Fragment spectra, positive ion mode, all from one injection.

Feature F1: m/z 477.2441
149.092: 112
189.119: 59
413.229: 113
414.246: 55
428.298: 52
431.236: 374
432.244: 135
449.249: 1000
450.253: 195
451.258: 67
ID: Mass differences fit CO to 449.249, CH2O2 to 431.236, CH2O2 + H2O to 413.229. Formula candidates: C21H37N2O10+ (score 0.67, explains 71%). The first would be C21H36N2O10 as [M+H]+. Under C21H37N2O10+: main product ions: 449.249 C20H37N2O9+, 431.236 C20H35N2O8+, 413.229 C20H33N2O7+, 149.092 C5H13N2O3+. Observed at 323 s.

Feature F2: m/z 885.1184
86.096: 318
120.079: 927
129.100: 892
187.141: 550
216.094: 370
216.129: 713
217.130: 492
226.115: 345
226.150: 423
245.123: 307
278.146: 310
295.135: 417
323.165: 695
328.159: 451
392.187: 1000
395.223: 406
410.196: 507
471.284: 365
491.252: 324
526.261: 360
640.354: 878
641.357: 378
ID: Fragments with one fitting formula: 86.096 C5H12N+. Commonly read as 86.096 (leucine or isoleucine immonium), though other structures fit. Observed at 327 s.

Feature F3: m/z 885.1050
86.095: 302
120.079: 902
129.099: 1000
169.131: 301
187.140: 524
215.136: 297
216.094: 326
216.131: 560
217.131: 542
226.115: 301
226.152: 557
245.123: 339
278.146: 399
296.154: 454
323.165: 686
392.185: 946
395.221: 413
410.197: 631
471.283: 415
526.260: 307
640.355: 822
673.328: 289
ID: Fragments with one fitting formula: 86.095 C5H12N+. Commonly read as 86.095 (leucine or isoleucine immonium), though other structures fit. Observed at 324 s.

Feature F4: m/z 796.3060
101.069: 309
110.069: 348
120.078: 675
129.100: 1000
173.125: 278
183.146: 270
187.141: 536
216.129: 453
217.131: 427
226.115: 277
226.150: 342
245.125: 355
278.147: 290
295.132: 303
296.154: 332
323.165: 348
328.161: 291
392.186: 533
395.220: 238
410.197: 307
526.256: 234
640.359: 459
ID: Unknown. Observed at 320 s.

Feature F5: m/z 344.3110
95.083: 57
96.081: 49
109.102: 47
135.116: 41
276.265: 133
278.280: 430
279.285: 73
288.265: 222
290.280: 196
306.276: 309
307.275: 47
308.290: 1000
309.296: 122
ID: Mass differences fit 2 H2O to 308.290, 3 H2O to 290.280. Observed at 366 s.

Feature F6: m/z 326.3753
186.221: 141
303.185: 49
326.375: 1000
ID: Likely Didecyl-dimethylammonium, CCCCCCCCCC[N+](C)(C)CCCCCCCCCC or a close isomer (C22H48N, [M]+). Class: Organonitrogen compounds. A better scan would help confirm this. Estimated probability 0.76. Observed at 464 s.
Possible structures for C22H48N [M]+ (probability): Didecyl-dimethylammonium, CCCCCCCCCC[N+](C)(C)CCCCCCCCCC 76% | not listed 24%
Assigned peaks: 186.221: C12H28N+ | 326.375: C22H48N+ precursor

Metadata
Source: Mus musculus
Acquired on: impact
Method: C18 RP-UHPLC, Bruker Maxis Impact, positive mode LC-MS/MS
Keywords: GNPS, Metabolomics, mus musculus
